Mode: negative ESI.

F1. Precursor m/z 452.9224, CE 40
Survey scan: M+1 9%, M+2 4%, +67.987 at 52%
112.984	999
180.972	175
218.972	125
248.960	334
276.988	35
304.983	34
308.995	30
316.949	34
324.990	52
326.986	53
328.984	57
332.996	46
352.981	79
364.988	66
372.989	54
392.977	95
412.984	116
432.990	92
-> Reads as inorganic or metal-containing ion. A better scan would help confirm this. Observed at 6.7 min.

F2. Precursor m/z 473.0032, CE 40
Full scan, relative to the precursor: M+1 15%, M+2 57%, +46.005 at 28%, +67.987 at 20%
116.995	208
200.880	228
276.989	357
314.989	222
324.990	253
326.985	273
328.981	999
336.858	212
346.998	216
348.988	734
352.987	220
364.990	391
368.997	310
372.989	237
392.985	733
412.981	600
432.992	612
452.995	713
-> Reads as metal adduct ion. A better scan would help confirm this. Observed at 6.7 min.

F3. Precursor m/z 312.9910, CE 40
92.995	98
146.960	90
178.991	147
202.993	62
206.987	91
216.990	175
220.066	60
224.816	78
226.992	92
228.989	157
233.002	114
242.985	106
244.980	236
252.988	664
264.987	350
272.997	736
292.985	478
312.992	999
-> Precursor loses HF to 292.985, CH4S to 264.987. The spectrum may be mixed. Observed at 6.8 min.

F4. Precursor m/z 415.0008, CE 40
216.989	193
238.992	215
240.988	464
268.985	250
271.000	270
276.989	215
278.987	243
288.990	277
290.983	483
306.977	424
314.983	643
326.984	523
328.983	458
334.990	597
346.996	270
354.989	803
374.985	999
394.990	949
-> Reads as inorganic or metal-containing ion. A better scan would help confirm this. The spectrum may be mixed. Observed at 6.7 min.

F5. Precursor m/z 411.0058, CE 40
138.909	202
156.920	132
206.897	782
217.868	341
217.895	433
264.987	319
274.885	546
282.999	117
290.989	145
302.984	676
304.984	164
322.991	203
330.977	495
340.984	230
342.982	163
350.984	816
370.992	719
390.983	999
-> Reads as inorganic or metal-containing ion. A better scan would help confirm this. The spectrum may be mixed. Observed at 6.7 min.

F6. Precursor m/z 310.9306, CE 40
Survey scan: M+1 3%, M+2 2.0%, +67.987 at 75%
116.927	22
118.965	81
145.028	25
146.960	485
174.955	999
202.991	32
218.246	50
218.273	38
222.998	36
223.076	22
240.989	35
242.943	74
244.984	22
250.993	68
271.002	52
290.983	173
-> Reads as inorganic or metal-containing ion. A better scan would help confirm this. Observed at 6.8 min.

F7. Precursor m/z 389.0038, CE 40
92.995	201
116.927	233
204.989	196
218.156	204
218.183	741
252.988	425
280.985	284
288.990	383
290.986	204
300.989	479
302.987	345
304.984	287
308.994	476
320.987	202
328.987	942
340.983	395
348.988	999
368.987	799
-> Reads as inorganic or metal-containing ion. A better scan would help confirm this. The spectrum may be mixed. Observed at 6.8 min.

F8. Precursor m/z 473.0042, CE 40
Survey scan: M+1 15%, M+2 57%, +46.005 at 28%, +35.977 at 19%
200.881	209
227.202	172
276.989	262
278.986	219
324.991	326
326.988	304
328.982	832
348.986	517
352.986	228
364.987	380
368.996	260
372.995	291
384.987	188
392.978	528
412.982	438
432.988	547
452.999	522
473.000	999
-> Reads as metal adduct ion. A better scan would help confirm this. Observed at 6.7 min.

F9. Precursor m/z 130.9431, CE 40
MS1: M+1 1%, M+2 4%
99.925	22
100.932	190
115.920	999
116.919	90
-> Reads as inorganic or metal-containing ion. Observed at 6.8 min.

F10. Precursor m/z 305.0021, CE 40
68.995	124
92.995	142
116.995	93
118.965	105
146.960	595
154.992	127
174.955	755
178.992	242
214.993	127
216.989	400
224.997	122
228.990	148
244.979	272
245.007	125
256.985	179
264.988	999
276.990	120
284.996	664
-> Precursor loses HF to 284.996. The spectrum may be mixed. Observed at 6.7 min.

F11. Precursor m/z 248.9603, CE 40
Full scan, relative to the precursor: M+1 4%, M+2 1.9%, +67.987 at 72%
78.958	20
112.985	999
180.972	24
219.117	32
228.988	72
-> Reads as salt cluster ion (C4O4F6Na-). Observed at 6.7 min.

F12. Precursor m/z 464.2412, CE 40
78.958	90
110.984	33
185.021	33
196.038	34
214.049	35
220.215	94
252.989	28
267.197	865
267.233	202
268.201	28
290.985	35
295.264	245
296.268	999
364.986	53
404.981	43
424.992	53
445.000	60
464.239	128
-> Composition C21H39NO8P-; not identified further. Class: Glycerophospholipids. The spectrum may be mixed. Observed at 6.7 min.
Annotated peaks: 78.958 O3P-; 267.233 C17H31O2-; 295.264 C19H35O2-; 464.239 C21H39NO8P- precursor

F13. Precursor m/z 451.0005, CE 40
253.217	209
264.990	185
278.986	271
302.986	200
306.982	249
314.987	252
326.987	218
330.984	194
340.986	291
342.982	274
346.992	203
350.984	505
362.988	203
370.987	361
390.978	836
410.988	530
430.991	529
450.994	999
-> Precursor loses HF to 430.991, C2H4O2 to 390.978. The spectrum may be mixed. Observed at 6.7 min.

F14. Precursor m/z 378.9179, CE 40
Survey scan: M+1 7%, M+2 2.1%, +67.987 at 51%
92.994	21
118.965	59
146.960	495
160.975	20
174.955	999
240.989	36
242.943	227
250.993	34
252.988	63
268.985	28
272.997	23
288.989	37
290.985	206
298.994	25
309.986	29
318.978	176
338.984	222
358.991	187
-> Reads as inorganic or metal-containing ion. A better scan would help confirm this. Observed at 6.8 min.

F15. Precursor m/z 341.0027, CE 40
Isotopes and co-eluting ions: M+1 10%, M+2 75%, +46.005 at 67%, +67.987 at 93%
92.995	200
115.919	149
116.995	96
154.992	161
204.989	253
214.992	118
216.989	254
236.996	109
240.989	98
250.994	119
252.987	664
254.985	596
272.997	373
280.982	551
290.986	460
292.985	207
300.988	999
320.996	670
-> Precursor loses HF to 320.996, C2H4O2 to 280.982. Observed at 6.7 min.

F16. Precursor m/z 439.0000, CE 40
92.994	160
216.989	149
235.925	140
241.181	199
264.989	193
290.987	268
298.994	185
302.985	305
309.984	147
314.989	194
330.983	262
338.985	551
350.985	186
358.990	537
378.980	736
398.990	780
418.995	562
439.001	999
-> Precursor loses HF to 418.995, C2H4O2 to 378.980. The spectrum may be mixed. Observed at 6.7 min.

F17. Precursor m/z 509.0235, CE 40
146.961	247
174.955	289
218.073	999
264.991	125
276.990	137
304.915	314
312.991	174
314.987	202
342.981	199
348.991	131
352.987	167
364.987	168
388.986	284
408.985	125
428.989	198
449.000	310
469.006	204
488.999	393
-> Precursor loses C2H4O2 to 449.000. The spectrum may be mixed. Observed at 6.8 min.

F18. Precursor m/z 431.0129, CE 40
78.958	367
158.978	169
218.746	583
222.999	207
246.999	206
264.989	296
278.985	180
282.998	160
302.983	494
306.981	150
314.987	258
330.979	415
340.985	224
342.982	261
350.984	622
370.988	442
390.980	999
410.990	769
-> Ranked ion formulas (unconfirmed): C16H16ClN2O6S2- (87% of fragment height). The spectrum may be mixed. Observed at 6.7 min.

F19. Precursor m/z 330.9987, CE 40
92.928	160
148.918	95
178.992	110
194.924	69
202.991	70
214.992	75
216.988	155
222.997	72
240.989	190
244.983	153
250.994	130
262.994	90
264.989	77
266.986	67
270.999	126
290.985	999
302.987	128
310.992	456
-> Reads as metal adduct ion. The spectrum may be mixed. Observed at 6.8 min.

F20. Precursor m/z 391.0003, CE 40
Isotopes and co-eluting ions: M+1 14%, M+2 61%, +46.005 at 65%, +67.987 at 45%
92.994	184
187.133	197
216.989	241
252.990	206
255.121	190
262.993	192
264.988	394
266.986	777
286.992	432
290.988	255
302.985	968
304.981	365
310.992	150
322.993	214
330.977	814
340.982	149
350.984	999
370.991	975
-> Precursor loses C2H4O2 to 330.977. Observed at 6.7 min.

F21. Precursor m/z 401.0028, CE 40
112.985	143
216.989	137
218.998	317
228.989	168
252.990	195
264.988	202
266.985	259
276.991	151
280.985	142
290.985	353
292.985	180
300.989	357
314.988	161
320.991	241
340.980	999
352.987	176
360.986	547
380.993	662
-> Precursor loses HF to 380.993, C2H4O2 to 340.980. The spectrum may be mixed. Observed at 6.7 min.

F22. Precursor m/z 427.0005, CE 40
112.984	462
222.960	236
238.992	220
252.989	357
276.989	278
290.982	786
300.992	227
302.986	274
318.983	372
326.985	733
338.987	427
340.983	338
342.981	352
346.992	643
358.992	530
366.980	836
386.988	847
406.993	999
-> Precursor loses HF to 406.993, C2H4O2 to 366.980. The spectrum may be mixed. Observed at 6.7 min.

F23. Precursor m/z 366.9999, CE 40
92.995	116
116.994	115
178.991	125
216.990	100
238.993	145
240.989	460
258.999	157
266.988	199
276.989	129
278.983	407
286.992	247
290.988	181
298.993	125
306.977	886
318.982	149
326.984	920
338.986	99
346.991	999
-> Precursor loses HF to 346.991, C2H4O2 to 306.977. The spectrum may be mixed. Observed at 6.7 min.

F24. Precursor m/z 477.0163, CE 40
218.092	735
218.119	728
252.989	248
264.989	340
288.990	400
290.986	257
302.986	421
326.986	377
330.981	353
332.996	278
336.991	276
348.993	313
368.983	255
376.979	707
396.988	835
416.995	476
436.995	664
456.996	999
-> Precursor loses C2H4O2 to 416.995. The spectrum may be mixed. Observed at 6.7 min.

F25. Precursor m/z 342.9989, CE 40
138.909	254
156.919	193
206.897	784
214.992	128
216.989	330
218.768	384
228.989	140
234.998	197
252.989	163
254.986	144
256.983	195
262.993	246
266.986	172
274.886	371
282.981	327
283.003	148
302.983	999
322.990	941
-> Precursor loses HF to 322.990. The spectrum may be mixed. Observed at 6.7 min.

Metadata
Source: Edwardsiella tarda
Acquired on: Agilent 6470A
Preparation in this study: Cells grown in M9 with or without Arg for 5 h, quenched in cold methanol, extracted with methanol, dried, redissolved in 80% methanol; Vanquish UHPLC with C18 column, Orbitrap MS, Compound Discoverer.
Run details: medium: M9 minimal medium; time: 5 h; strain: ATCC 15947; material: Bacterial cells; treatment: exogenous L-arginine
Project: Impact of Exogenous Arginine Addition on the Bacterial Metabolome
